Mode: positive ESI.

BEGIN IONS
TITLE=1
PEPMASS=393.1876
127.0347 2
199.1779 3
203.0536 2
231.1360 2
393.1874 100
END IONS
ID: Tentative composition C19H30NaO7+. Confidence 0.78. It comes off at 3.0 min.
Peak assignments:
- 231.1360 C13H20NaO2+
- 393.1874 C19H30NaO7+ precursor

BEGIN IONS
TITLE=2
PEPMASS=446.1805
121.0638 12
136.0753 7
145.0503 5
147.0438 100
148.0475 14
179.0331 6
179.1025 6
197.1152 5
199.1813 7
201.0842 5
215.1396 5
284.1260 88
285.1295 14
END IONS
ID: Tentatively O=C(C=Cc1ccc(OC2OC(CO)C(O)C(O)C2O)cc1)NCCc1ccc(O)cc1 or a related isomer (C23H27NO8, [M+H]+). Likely class: Organooxygen compounds. Confidence 0.52. It comes off at 2.6 min.
Ranked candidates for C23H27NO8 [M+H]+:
- O=C(C=Cc1ccc(O)cc1)NCCc1ccc(OC2OC(CO)C(O)C(O)C2O)cc1 30%
- O=C(C=Cc1ccc(OC2OC(CO)C(O)C(O)C2O)cc1)NCCc1ccc(O)cc1 30%
- none of these 40%
Peak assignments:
- 121.0638 C8H9O+
- 136.0753 C8H10NO+
- 145.0503 C6H9O4+
- 147.0438 C9H7O2+
- 179.0331 C9H7O4+
- 284.1260 C17H18NO3+

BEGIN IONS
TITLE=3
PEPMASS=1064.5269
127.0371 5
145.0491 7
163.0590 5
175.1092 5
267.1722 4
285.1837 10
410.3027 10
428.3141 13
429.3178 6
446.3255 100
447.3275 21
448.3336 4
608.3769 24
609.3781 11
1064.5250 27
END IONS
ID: Ion C50H82NO23+, likely [M+H]+ of C50H81NO23; structure open. Likely class: Steroids and steroid derivatives. Confidence 0.81. It comes off at 3.1 min.
Peak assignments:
- 145.0491 C6H9O4+
- 163.0590 C6H11O5+
- 267.1722 C19H23O+
- 285.1837 C19H25O2+
- 428.3141 C27H42NO3+
- 446.3255 C27H44NO4+
- 608.3769 C33H54NO9+
- 1064.5250 C50H82NO23+ precursor

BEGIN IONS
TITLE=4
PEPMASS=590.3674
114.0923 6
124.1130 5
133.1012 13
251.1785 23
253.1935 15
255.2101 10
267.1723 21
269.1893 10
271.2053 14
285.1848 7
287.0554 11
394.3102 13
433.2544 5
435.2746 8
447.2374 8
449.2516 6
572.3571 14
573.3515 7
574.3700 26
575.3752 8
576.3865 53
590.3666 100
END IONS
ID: Neutral losses: H2O to 572.3571. Fragments with one fitting formula: 133.1012 C10H13+, 124.1130 C8H14N+, 114.0923 C6H12NO+. It comes off at 3.1 min.

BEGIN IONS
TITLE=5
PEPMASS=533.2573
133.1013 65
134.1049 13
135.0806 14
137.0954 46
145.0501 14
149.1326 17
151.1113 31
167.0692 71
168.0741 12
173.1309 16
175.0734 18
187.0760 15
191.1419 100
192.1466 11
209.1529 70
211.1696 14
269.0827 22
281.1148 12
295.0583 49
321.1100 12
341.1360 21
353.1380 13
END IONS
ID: Ion C25H41O12+, likely [M+H]+ of C25H40O12; structure open. Likely class: Fatty Acyls. Confidence 0.83. It comes off at 2.7 min.
Peak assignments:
- 133.1013 C10H13+
- 135.0806 C9H11O+
- 137.0954 C9H13O+
- 145.0501 C6H9O4+
- 149.1326 C11H17+
- 151.1113 C10H15O+
- 167.0692 C9H11O3+
- 187.0760 C12H11O2+
- 191.1419 C13H19O+
- 209.1529 C13H21O2+
- 211.1696 C13H23O2+
- 281.1148 C18H17O3+

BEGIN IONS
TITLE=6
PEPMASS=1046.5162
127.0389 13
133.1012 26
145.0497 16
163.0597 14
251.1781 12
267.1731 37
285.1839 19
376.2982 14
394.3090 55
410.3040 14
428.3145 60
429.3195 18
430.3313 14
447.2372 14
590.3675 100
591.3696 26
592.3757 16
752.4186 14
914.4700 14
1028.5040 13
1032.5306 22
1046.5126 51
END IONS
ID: Ion C50H80NO22+, likely [M+H]+ of C50H79NO22; structure open. Likely class: Steroids and steroid derivatives. Confidence 0.71. It comes off at 3.1 min.
Peak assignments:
- 127.0389 C6H7O3+
- 133.1012 C10H13+
- 145.0497 C6H9O4+
- 163.0597 C6H11O5+
- 251.1781 C19H23+
- 267.1731 C19H23O+
- 285.1839 C19H25O2+
- 376.2982 C27H38N+
- 394.3090 C27H40NO+
- 410.3040 C27H40NO2+
- 428.3145 C27H42NO3+
- 430.3313 C27H44NO3+
- 447.2372 C25H35O7+
- 590.3675 C33H52NO8+
- 592.3757 C37H52O6+•
- 752.4186 C39H62NO13+
- 914.4700 C45H72NO18+
- 1028.5040 C50H78NO21+ (H2O lost)
- 1046.5126 C50H80NO22+ precursor

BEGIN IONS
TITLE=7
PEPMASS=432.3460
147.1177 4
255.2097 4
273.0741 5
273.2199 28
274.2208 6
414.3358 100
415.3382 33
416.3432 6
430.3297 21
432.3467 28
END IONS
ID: Tentatively CC1CNC2C(C)C3C(CC4C5CCC6CC(O)CCC6(C)C5CCC43C)OC2(O)C1 or a related isomer (C27H45NO3, [M+H]+). Likely class: Steroids and steroid derivatives. Confidence 0.50. It comes off at 3.0 min.
Ranked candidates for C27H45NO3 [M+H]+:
- CC1CNC2C(C)C3C(CC4C5CCC6CC(O)CCC6(C)C5CCC43C)OC2(O)C1 35%
- CC1CNC2(CC1O)OC1CC3C4CCC5CC(O)CCC5(C)C4CCC3(C)C1C2C 6%
- Peimine, CC1CCC2N(C1)CC1C3CC4C(CC(O)C5CC(O)CCC54C)C3CCC1C2(C)O 3%
- none of these 56%
Peak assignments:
- 147.1177 C11H15+
- 255.2097 C19H27+
- 273.2199 C19H29O+
- 414.3358 C27H44NO2+ (H2O lost)
- 432.3467 C27H46NO3+ precursor

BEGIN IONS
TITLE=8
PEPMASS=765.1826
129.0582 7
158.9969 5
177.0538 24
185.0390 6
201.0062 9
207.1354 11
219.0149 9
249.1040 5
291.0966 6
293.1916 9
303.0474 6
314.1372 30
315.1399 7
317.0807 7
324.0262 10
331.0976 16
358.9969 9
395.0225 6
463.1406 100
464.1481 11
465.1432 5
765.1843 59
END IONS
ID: [M+Na]+ of C32H38O20; probably quercetin 3-(2G-xylosylrutinoside), CC1OC(OCC2OC(Oc3c(-c4ccc(O)c(O)c4)oc4cc(O)cc(O)c4c3=O)C(OC3OCC(O)C(O)C3O)C(O)C2O)C(O)C(O)C1O or a near isomer. Likely class: Flavonoids. Confidence 0.78. It comes off at 2.7 min.
Ranked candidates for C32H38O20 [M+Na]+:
- CC1OC(OCC2OC(Oc3c(-c4ccc(O)c(O)c4)oc4cc(O)cc(O)c4c3=O)C(OC3OCC(O)(CO)C3O)C(O)C2O)C(O)C(O)C1O 5%
- Helicianeoide B, CC1OC(Oc2c(-c3ccc(O)c(O)c3)oc3cc(O)cc(O)c3c2=O)C(OC2OC(COC3OCC(O)C(O)C3O)C(O)C(O)C2O)C(O)C1O 4%
- quercetin 3-(2G-xylosylrutinoside), CC1OC(OCC2OC(Oc3c(-c4ccc(O)c(O)c4)oc4cc(O)cc(O)c4c3=O)C(OC3OCC(O)C(O)C3O)C(O)C2O)C(O)C(O)C1O 4%
- none of these 87%
Peak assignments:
- 177.0538 C10H9O3+
- 207.1354 C11H20NaO2+
- 219.0149 C7H7O8+
- 291.0966 C17H16NaO3+
- 293.1916 C21H25O+
- 314.1372 C15H22O7+•
- 317.0807 C20H13O4+
- 765.1843 C32H38NaO20+ precursor

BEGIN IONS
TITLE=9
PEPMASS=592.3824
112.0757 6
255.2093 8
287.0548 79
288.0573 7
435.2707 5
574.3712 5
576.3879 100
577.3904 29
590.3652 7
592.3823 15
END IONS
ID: Tentative composition C33H54NO8+. It comes off at 3.0 min.

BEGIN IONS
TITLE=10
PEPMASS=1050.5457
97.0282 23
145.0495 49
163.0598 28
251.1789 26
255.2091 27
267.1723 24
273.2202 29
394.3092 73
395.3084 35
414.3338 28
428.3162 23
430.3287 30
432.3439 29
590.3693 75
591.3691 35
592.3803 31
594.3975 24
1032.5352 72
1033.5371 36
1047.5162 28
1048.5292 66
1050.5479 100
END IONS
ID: Ion C50H84NO22+, likely [M+H]+ of C50H83NO22; structure open. Likely class: Steroids and steroid derivatives. Confidence 0.78. It comes off at 3.0 min.
Peak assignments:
- 97.0282 C5H5O2+
- 145.0495 C6H9O4+
- 163.0598 C6H11O5+
- 251.1789 C19H23+
- 255.2091 C19H27+
- 267.1723 C19H23O+
- 273.2202 C19H29O+
- 394.3092 C27H40NO+
- 428.3162 C27H42NO3+
- 590.3693 C33H52NO8+
- 591.3691 C30H55O11+
- 594.3975 C33H56NO8+
- 1032.5352 C50H82NO21+ (H2O lost)
- 1033.5371 C50H83NO21+•
- 1050.5479 C50H84NO22+ precursor

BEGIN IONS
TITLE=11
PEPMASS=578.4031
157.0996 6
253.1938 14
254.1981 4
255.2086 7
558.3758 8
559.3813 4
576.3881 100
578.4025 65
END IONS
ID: Ion formula C33H56NO7+; adduct and structure open. It comes off at 3.1 min.

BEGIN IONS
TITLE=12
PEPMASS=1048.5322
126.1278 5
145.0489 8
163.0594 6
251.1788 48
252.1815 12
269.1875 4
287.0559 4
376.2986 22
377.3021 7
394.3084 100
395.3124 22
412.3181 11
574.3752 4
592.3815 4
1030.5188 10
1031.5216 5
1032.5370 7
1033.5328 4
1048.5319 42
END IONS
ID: Ion C50H82NO22+, likely [M+H]+ of C50H81NO22; structure open. Likely class: Steroids and steroid derivatives. Confidence 0.84. It comes off at 3.0 min.
Peak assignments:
- 126.1278 C8H16N+
- 145.0489 C6H9O4+
- 163.0594 C6H11O5+
- 251.1788 C19H23+
- 287.0559 C15H11O6+
- 376.2986 C27H38N+
- 394.3084 C27H40NO+
- 592.3815 C33H54NO8+
- 1030.5188 C50H80NO21+ (H2O lost)
- 1048.5319 C50H82NO22+ precursor

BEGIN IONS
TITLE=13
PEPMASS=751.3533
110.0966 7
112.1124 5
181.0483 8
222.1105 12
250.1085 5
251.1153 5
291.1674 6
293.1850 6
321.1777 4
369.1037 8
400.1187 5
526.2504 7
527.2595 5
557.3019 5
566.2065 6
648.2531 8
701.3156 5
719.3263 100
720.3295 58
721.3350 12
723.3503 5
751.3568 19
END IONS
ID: Neutral losses: CH4O to 719.3263. Fragments with one fitting formula: 110.0966 C7H12N+. It comes off at 3.1 min.

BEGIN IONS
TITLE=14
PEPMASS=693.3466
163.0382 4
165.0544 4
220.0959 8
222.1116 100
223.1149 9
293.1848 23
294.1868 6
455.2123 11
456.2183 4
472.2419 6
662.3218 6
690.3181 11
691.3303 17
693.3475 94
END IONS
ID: [M+H]+ of C37H48N4O9, probably O=C(C=Cc1ccc(O)c(O)c1)NCCCN(CCCCNCCCNC(=O)CCc1ccc(O)c(O)c1)C(=O)CCc1ccc(O)c(O)c1. Likely class: Phenols. Confidence 0.73. It comes off at 2.7 min.
Ranked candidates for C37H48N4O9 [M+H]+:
- O=C(C=Cc1ccc(O)c(O)c1)NCCCN(CCCCNCCCNC(=O)CCc1ccc(O)c(O)c1)C(=O)CCc1ccc(O)c(O)c1 73%
- none of these 27%
Peak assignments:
- 163.0382 C9H7O3+ caffeoyl acylium
- 165.0544 C9H9O3+
- 220.0959 C12H14NO3+
- 222.1116 C12H16NO3+
- 293.1848 C16H25N2O3+
- 455.2123 C20H31N4O8+
- 472.2419 C25H34N3O6+
- 693.3475 C37H49N4O9+ precursor

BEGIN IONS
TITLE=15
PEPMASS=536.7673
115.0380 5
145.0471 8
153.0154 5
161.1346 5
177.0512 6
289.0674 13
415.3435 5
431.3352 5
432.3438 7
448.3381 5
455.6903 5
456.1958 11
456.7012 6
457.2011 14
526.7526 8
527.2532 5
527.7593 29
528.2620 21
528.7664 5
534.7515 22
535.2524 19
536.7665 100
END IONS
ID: Unassigned. It comes off at 3.1 min.

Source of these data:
Source: Solanum lycopersicum
Mass spectrometer: maXis
Study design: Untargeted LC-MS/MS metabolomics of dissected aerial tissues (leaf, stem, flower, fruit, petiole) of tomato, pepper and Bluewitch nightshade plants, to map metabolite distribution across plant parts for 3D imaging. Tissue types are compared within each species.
Run details: material: petiole; method: maXis QTOF, C18, positive mode
Dataset: 3D Nightshade MaXis
Repository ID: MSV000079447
